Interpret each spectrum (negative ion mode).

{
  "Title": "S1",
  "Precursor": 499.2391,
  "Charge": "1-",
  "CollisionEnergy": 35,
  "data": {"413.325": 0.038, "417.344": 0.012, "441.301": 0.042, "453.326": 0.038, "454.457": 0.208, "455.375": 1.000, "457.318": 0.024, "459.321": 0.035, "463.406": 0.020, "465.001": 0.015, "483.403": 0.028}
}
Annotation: Ion formula probably C21H39O13-. Another ion of the same compound would help confirm this. Much of the strong signal is not assigned to this ion. tR 2455 s.

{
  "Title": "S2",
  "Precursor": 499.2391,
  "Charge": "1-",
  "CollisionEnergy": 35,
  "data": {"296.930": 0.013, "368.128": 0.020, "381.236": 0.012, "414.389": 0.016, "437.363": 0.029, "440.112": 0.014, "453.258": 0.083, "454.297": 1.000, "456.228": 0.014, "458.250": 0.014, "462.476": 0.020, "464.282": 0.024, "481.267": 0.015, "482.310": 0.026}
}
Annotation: Ion formula probably C21H39O13-. Another ion of the same compound would help confirm this. Much of the strong signal is not assigned to this ion. tR 2456 s.

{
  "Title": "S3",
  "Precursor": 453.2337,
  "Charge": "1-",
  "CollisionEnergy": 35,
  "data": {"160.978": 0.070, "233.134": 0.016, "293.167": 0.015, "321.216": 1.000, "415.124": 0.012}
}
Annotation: Ion formula probably C20H37O11-. A better scan would help confirm this. tR 2457 s.

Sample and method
Listed for the study as a whole: Petroselinum crispum, blank sample
Acquired on: LTQ-FT (Thermo Fisher Scientific)
Sample metadata: organism: Petroselinum crispum; cultivar: Paramount; tissue: shoot
Dataset: LC-MS analysis of parsley
